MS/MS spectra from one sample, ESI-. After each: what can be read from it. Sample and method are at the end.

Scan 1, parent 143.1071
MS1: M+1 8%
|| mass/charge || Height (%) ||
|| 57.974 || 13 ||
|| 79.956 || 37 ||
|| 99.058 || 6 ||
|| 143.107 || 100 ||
Reads as inorganic or metal-containing ion. This scan alone may not settle the call. (p = 0.78). Eluted at 8.5 min. Energy setting: 30.

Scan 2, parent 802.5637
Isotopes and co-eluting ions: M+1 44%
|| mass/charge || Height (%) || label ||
|| 165.037 || 20 ||  ||
|| 168.043 || 12 || C8H8O4-• ||
|| 234.839 || 11 ||  ||
|| 253.218 || 100 || C16H29O2- ||
|| 255.234 || 20 || C16H31O2- ||
|| 277.125 || 12 || C19H17O2- ||
|| 281.250 || 86 || C18H33O2- ||
|| 293.895 || 14 ||  ||
|| 341.366 || 15 ||  ||
|| 478.750 || 12 ||  ||
|| 607.954 || 12 ||  ||
|| 660.147 || 19 ||  ||
Best ion formula, uncertain: C43H81NO10P-. (p = 0.54). Eluted at 8.5 min. Energy setting: 30.

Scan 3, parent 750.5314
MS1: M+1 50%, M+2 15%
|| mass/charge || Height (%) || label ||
|| 78.958 || 68 ||  ||
|| 90.964 || 7 ||  ||
|| 165.037 || 12 ||  ||
|| 168.043 || 12 || C8H8O4-• ||
|| 199.962 || 6 ||  ||
|| 216.174 || 6 ||  ||
|| 227.202 || 100 || C14H27O2- ||
|| 228.206 || 8 ||  ||
|| 255.234 || 61 || C16H31O2- ||
|| 307.104 || 7 ||  ||
|| 722.006 || 8 ||  ||
C39H77NO10P-; most likely C38H76NO8P as [M+HCOO]-. No structure assigned. This scan alone may not settle the call. (p = 0.91). Eluted at 8.5 min. Energy setting: 30.

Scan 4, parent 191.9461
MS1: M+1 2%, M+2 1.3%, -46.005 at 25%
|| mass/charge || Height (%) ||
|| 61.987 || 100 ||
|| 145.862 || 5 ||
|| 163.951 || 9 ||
Reads as inorganic or metal-containing ion. (p = 0.80). Eluted at 8.5 min. Energy setting: 30.

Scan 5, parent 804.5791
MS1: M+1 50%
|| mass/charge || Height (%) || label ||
|| 78.958 || 6 ||  ||
|| 165.034 || 11 ||  ||
|| 253.219 || 8 || C16H29O2- ||
|| 255.234 || 48 || C16H31O2- ||
|| 281.249 || 100 || C18H33O2- ||
|| 361.804 || 6 ||  ||
|| 432.046 || 10 ||  ||
|| 519.871 || 7 ||  ||
|| 591.563 || 7 ||  ||
|| 660.131 || 13 ||  ||
|| 788.114 || 9 ||  ||
Probably PC 34:1, C42H82NO8P, as [M+HCOO]-. (p = 0.86). Eluted at 8.6 min. Energy setting: 30.

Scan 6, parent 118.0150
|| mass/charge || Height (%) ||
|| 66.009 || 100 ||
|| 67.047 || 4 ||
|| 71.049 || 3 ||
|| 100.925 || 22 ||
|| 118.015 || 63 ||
Best ion formula, uncertain: C3H4NO4-. This scan alone may not settle the call. The spectrum may be mixed. Eluted at 8.6 min. Energy setting: 30.

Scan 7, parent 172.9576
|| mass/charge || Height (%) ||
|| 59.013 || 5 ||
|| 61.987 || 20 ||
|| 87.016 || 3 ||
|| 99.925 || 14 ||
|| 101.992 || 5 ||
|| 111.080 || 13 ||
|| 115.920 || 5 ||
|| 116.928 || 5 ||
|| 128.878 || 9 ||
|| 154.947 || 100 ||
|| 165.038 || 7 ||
Reads as inorganic or metal-containing ion. (p = 0.80) The spectrum may be mixed. Eluted at 8.6 min. Energy setting: 30.

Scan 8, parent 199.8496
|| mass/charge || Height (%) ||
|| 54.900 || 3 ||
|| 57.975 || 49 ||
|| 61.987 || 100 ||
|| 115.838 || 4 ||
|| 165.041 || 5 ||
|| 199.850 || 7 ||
Reads as inorganic or metal-containing ion. This scan alone may not settle the call. (p = 0.78) The spectrum may be mixed. Eluted at 8.6 min. Energy setting: 30.

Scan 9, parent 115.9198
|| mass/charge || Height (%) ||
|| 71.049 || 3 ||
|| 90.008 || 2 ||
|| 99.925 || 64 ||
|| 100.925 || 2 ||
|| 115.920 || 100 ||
Reads as inorganic or metal-containing ion. (p = 0.80). Eluted at 8.6 min. Energy setting: 30.

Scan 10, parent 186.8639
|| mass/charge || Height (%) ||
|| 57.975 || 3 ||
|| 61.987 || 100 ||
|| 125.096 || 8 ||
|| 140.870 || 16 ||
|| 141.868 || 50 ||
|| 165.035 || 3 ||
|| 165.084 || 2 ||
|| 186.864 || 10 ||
Reads as inorganic or metal-containing ion. (p = 0.80). Eluted at 8.6 min. Energy setting: 30.

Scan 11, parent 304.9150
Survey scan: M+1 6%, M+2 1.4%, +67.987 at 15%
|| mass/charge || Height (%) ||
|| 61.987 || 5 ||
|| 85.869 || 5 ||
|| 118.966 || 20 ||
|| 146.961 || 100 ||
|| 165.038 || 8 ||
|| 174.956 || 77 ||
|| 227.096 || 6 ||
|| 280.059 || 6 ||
Reads as inorganic or metal-containing ion. (p = 0.80). Eluted at 8.6 min. Energy setting: 30.

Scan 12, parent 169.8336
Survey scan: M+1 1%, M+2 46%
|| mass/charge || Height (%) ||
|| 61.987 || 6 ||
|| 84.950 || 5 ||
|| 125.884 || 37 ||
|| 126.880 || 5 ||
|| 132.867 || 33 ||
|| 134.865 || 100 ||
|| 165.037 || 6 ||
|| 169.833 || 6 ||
Reads as inorganic or metal-containing ion. (p = 0.80). Eluted at 8.6 min. Energy setting: 30.

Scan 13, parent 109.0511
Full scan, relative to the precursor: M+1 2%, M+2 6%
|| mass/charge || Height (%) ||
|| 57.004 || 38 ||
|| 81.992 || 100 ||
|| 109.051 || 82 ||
Best ion formula, uncertain: C3H9O4-. This scan alone may not settle the call. Eluted at 8.6 min. Energy setting: 30.

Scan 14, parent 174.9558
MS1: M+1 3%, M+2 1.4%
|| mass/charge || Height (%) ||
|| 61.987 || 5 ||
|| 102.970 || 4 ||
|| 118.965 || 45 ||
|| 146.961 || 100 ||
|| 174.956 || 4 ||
Reads as inorganic or metal-containing ion. (p = 0.80). Eluted at 8.6 min. Energy setting: 30.

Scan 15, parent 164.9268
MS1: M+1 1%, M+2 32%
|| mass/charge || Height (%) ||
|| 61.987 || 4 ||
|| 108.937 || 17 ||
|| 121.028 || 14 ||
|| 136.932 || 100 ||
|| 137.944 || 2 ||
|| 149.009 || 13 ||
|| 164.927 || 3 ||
Reads as inorganic or metal-containing ion. (p = 0.80). Eluted at 8.6 min. Energy setting: 30.

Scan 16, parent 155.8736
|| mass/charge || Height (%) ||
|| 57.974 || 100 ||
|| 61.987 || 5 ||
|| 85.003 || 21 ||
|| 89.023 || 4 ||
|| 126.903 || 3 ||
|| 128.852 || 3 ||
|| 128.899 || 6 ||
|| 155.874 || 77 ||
Reads as inorganic or metal-containing ion. (p = 0.80). Eluted at 8.6 min. Energy setting: 30.

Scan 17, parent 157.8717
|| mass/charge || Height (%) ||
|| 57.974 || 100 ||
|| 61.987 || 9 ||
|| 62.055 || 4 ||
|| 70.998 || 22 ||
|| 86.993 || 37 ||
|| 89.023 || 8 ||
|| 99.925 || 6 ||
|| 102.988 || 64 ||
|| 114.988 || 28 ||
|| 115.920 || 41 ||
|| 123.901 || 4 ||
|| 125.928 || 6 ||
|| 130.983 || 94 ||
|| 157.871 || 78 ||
Reads as inorganic or metal-containing ion. (p = 0.80) The spectrum may be mixed. Eluted at 8.6 min. Energy setting: 30.

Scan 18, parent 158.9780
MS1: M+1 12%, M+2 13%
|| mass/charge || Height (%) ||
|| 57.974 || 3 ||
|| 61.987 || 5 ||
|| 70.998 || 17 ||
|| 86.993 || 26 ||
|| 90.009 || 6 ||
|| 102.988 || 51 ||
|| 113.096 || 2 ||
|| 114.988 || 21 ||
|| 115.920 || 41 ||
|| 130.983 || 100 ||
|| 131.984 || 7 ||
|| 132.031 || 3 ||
Mass differences fit CO to 130.983, CO2 to 114.988. Eluted at 8.6 min. Energy setting: 30.

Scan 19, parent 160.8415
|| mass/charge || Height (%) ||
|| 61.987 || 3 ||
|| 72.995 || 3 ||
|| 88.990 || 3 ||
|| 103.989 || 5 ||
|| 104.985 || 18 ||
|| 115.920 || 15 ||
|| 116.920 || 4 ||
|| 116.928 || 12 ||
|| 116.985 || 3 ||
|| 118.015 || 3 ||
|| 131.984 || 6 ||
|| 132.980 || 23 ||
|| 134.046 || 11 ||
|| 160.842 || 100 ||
Reads as inorganic or metal-containing ion. (p = 0.80). Eluted at 8.6 min. Energy setting: 30.

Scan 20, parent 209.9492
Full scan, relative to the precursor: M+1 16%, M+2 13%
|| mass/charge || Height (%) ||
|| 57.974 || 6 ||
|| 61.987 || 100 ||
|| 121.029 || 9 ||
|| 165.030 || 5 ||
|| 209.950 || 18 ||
Reads as inorganic or metal-containing ion. This scan alone may not settle the call. (p = 0.78). Eluted at 8.6 min. Energy setting: 30.

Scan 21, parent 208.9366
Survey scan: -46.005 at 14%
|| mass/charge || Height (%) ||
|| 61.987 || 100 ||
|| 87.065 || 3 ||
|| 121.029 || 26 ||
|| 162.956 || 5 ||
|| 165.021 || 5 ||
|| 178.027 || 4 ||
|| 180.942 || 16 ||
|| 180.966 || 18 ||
Reads as inorganic or metal-containing ion. (p = 0.80). Eluted at 8.6 min. Energy setting: 30.

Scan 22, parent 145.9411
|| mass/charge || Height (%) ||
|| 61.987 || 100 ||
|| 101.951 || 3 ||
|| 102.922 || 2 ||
Reads as inorganic or metal-containing ion. (p = 0.80) The spectrum may be mixed. Eluted at 8.6 min. Energy setting: 30.

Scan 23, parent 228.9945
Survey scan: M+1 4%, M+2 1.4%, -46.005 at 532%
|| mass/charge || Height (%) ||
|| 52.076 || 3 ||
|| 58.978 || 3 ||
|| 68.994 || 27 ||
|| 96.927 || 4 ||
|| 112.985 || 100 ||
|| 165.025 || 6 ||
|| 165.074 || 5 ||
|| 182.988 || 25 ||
The ion is C4H3F6O4-. This ion alone may not settle the call. Eluted at 8.6 min. Energy setting: 30.

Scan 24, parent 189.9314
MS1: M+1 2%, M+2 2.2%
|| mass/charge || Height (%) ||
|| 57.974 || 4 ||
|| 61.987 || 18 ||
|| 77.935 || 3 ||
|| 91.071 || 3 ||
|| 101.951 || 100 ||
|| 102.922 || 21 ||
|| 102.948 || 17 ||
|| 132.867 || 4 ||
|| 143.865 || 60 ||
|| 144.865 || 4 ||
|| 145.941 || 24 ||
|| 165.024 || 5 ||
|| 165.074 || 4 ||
Reads as inorganic or metal-containing ion. (p = 0.80). Eluted at 8.6 min. Energy setting: 30.

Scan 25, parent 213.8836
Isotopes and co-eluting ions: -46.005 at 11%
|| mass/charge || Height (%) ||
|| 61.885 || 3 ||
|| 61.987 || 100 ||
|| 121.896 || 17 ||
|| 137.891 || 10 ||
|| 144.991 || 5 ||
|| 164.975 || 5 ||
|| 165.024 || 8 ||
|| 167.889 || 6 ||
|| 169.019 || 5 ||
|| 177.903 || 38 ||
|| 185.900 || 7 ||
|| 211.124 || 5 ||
Reads as inorganic or metal-containing ion. (p = 0.80). Eluted at 8.6 min. Energy setting: 30.

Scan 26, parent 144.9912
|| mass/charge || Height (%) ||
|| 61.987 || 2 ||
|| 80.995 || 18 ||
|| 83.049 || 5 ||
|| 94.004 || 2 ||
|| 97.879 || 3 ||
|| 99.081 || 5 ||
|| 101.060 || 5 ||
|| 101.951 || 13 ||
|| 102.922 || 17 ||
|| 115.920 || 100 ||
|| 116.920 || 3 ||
Reads as inorganic or metal-containing ion. (p = 0.80) The spectrum may be mixed. Eluted at 8.6 min. Energy setting: 30.

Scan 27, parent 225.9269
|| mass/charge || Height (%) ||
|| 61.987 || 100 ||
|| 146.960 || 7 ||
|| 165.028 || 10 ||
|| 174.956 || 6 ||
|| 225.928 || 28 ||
Reads as inorganic or metal-containing ion. This scan alone may not settle the call. (p = 0.78). Eluted at 8.6 min. Energy setting: 30.

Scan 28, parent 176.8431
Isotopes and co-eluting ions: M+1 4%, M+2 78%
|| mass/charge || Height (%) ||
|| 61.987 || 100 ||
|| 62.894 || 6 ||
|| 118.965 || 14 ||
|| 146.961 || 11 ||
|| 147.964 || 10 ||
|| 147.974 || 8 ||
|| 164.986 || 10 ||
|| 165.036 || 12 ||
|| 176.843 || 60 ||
Reads as inorganic or metal-containing ion. (p = 0.80). Eluted at 8.6 min. Energy setting: 30.

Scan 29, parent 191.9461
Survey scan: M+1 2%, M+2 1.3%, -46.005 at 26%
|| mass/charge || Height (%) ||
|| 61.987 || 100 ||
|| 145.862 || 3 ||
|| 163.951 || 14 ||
Reads as inorganic or metal-containing ion. (p = 0.80). Eluted at 8.7 min. Energy setting: 30.

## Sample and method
Species: Homo sapiens
Acquired on: Thermo Q Exactive Orbitrap
Sample metadata: time: 24 h; method: negative mode, reversed phase; strain: 5637 bladder cancer cell line; material: cultured cells; sample source: T24 cells; chromatography: Reversed phase; Acquity UPLC HSS T3 (150 x 2.1mm,1.8um)
Project: Multilevel Plasticity and Altered Glycosylation Drive Aggressiveness in Hypoxic and Glucose-Deprived Bladder Cancer Cells
